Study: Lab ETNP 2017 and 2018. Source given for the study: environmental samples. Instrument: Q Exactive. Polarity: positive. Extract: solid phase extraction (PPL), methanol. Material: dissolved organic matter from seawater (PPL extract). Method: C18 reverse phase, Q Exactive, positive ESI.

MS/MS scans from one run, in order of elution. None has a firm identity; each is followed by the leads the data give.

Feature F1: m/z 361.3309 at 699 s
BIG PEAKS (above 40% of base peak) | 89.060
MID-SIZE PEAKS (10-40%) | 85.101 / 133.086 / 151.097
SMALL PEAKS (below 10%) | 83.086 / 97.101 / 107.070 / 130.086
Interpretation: [M+H]+ of C21H44O4; probably 2-[2-(2-pentadecoxyethoxy)ethoxy]ethanol, CCCCCCCCCCCCCCCOCCOCCOCCO or a near isomer. Likely class: Organooxygen compounds. Estimated probability 0.74.
Peak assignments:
151.097 = C6H15O4+
107.070 = C4H11O3+
85.101 = C6H13+
83.086 = C6H11+
Chance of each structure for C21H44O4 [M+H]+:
2-[2-(2-pentadecoxyethoxy)ethoxy]ethanol, CCCCCCCCCCCCCCCOCCOCCOCCO: 0.74
other: 0.26

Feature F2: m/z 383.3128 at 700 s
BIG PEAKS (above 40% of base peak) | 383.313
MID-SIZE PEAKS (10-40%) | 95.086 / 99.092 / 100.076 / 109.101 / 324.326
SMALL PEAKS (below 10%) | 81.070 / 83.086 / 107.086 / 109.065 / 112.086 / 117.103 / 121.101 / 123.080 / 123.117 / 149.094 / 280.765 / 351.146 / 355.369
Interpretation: The ion is C21H44NaO4+. Another ion of the same compound would help confirm this.

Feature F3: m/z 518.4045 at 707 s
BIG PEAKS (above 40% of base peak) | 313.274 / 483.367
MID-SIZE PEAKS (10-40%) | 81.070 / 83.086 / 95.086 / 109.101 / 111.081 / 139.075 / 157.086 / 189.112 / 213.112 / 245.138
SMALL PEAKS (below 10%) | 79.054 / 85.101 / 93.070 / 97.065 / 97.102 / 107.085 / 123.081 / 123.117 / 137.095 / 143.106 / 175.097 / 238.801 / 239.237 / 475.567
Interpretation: Best ion formula, uncertain: C28H56NO7+.
Peak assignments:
483.367 = C28H51O6+ (loss of H2O + NH3)
313.274 = C19H37O3+
245.138 = C12H21O5+
239.237 = C16H31O+
213.112 = C11H17O4+
189.112 = C9H17O4+
175.097 = C8H15O4+
157.086 = C8H13O3+
143.106 = C8H15O2+
139.075 = C8H11O2+
123.081 = C8H11O+
111.081 = C7H11O+
109.101 = C8H13+
107.085 = C8H11+
97.102 = C7H13+
97.065 = C6H9O+
95.086 = C7H11+
93.070 = C7H9+
85.101 = C6H13+
83.086 = C6H11+
81.070 = C6H9+

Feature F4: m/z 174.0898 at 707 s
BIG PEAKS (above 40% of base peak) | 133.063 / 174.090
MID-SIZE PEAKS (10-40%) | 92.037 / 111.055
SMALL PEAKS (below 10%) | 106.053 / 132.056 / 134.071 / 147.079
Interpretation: Small ions: 132.056 C7H6N3+.

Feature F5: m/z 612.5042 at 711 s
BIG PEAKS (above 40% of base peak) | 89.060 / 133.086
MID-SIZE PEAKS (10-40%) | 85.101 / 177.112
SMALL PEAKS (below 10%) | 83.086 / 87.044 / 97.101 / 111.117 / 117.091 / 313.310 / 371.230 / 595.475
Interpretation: Tentatively CCCCCCCCCCCCCCCCOCCOCCOCCOCCOCCOCCOCCOCCO or a related isomer (C32H66O9, [M+NH4]+). Likely class: Organooxygen compounds. Estimated probability 0.54.
Peak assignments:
313.310 = C20H41O2+
117.091 = C6H13O2+
111.117 = C8H15+
97.101 = C7H13+
87.044 = C4H7O2+
85.101 = C6H13+
83.086 = C6H11+
Chance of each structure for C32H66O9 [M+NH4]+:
CCCCCCCCCCCCCCCCOCCOCCOCCOCCOCCOCCOCCOCCO: 0.54
other: 0.46

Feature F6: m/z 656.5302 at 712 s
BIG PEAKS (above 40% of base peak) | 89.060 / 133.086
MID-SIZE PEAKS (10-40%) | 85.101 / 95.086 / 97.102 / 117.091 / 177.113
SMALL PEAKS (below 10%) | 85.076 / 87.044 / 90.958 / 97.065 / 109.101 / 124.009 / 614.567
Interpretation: Tentatively CCCCCCCCCCCCCCCCOCCOCCOCCOCCOCCOCCOCCOCCOCCO or a related isomer (C34H70O10, [M+NH4]+). Estimated probability 0.65.
Peak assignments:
117.091 = C6H13O2+
109.101 = C8H13+
97.102 = C7H13+
97.065 = C6H9O+
95.086 = C7H11+
87.044 = C4H7O2+
85.101 = C6H13+
Chance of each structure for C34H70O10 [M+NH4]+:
CCCCCCCCCCCCCCCCOCCOCCOCCOCCOCCOCCOCCOCCOCCO: 0.65
other: 0.35

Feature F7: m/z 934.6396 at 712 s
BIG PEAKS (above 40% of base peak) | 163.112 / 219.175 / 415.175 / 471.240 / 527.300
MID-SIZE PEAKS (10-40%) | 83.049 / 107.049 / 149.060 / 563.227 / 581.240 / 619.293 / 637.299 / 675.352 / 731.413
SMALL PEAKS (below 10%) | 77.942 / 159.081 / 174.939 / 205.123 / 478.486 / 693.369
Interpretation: Best ion formula, uncertain: C56H88NO10+. Estimated probability 0.88.
Peak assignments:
637.299 = C36H45O10+
527.300 = C31H43O7+
471.240 = C30H33NO4+•
415.175 = C23H27O7+
219.175 = C15H23O+
205.123 = C13H17O2+
163.112 = C11H15O+
159.081 = C11H11O+
149.060 = C9H9O2+
107.049 = C7H7O+
83.049 = C5H7O+

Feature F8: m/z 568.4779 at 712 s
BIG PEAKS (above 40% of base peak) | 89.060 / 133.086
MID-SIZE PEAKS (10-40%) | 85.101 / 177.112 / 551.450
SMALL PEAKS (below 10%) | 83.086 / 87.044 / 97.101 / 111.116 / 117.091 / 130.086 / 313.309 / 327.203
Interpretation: Tentatively CCCCCCCCCCCCCCCCOCCOCCOCCOCCOCCOCCOCCO or a related isomer (C30H62O8, [M+NH4]+). Estimated probability 0.70.
Peak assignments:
117.091 = C6H13O2+
111.116 = C8H15+
97.101 = C7H13+
87.044 = C4H7O2+
85.101 = C6H13+
83.086 = C6H11+
Chance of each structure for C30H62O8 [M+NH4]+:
CCCCCCCCCCCCCCCCOCCOCCOCCOCCOCCOCCOCCO: 0.70
other: 0.30
